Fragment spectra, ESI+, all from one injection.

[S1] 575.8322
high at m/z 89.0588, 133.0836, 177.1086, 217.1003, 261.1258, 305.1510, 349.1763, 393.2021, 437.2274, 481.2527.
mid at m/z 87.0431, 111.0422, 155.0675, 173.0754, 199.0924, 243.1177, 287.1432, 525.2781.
Low-mass fragments fit 89.0588 C4H9O2+, 87.0431 C4H7O2+. RT 3.7 min.

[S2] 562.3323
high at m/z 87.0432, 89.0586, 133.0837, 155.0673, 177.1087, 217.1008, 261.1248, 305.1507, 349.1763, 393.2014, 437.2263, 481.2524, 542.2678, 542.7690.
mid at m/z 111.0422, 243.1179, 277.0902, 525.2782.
Low-mass fragments fit 89.0586 C4H9O2+, 87.0432 C4H7O2+. RT 3.7 min.

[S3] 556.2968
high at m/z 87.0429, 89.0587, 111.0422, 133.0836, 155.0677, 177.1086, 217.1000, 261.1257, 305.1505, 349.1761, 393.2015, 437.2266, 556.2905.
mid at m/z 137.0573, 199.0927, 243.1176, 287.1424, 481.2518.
Low-mass fragments fit 89.0587 C4H9O2+, 87.0429 C4H7O2+. RT 3.7 min.

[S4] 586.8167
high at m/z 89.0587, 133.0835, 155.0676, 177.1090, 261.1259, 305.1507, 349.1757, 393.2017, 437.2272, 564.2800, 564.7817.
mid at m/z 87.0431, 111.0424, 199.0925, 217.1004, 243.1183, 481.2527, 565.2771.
Low-mass fragments fit 89.0587 C4H9O2+, 87.0431 C4H7O2+. RT 3.7 min.

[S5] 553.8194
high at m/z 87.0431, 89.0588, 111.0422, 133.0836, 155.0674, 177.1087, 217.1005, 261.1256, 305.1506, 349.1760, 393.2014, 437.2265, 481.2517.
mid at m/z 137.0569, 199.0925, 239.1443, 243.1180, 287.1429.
Low-mass fragments fit 89.0588 C4H9O2+, 87.0431 C4H7O2+. RT 3.7 min.

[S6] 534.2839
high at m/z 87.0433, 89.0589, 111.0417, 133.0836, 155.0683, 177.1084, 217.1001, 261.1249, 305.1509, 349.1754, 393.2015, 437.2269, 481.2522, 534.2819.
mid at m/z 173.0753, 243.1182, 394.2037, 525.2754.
Low-mass fragments fit 89.0589 C4H9O2+, 87.0433 C4H7O2+. RT 3.7 min.

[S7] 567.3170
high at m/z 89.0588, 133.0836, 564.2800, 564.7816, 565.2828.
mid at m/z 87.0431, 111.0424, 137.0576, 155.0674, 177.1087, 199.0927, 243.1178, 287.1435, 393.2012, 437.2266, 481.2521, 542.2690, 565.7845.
Best ion formula, uncertain: C25H52NaO10S+. The call may need more than this one scan. Some main peaks are unassigned, so the spectrum may be mixed. RT 3.7 min.

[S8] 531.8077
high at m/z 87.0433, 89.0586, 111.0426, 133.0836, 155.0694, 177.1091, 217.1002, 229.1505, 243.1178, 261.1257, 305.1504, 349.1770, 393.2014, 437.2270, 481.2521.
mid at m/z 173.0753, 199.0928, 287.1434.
Low-mass fragments fit 89.0586 C4H9O2+, 87.0433 C4H7O2+. RT 3.7 min.

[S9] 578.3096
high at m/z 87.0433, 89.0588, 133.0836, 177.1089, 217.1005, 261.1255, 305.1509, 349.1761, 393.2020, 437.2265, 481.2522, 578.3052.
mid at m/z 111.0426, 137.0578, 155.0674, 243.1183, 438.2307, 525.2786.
Low-mass fragments fit 89.0588 C4H9O2+, 87.0433 C4H7O2+. RT 3.8 min.

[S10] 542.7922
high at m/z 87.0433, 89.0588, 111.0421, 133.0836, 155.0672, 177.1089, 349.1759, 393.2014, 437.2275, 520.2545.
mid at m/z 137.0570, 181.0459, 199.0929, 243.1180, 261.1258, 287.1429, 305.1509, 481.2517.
Low-mass fragments fit 89.0588 C4H9O2+, 87.0433 C4H7O2+. RT 3.7 min.

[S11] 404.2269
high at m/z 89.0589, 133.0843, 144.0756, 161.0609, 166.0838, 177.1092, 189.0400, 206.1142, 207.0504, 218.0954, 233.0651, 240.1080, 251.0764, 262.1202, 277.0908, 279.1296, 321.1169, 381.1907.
Low-mass fragments fit 144.0756 C5H10N3O2+, 89.0589 C4H9O2+. RT 3.6 min.

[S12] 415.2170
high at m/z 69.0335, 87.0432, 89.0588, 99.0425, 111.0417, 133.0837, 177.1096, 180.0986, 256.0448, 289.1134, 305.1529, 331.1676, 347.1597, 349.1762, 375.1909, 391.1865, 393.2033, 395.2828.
Low-mass fragments fit 89.0588 C4H9O2+, 87.0432 C4H7O2+. RT 3.6 min.

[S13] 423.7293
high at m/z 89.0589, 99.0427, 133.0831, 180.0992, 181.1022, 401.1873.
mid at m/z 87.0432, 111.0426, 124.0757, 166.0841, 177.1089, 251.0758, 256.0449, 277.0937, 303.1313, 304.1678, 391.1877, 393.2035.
Low-mass fragments fit 89.0589 C4H9O2+, 87.0432 C4H7O2+. RT 3.6 min.

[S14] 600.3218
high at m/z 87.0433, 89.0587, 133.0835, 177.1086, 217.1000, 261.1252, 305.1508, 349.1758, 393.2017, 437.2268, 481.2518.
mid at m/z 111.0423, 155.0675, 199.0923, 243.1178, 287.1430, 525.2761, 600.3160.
Low-mass fragments fit 89.0587 C4H9O2+, 87.0433 C4H7O2+. RT 3.8 min.

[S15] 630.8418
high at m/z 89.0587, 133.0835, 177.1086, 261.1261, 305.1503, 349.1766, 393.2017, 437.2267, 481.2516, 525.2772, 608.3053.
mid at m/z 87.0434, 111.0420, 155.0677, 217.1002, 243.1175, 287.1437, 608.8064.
Low-mass fragments fit 89.0587 C4H9O2+, 87.0434 C4H7O2+. RT 3.8 min.

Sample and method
Organism or sample type: Homo sapiens
Mass spectrometer: impact
Extract: methanol-water (1:1)
Clinical group: healthy
Material: feces
Method: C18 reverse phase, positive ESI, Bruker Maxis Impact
Data set: SEED Grants - - Fecal
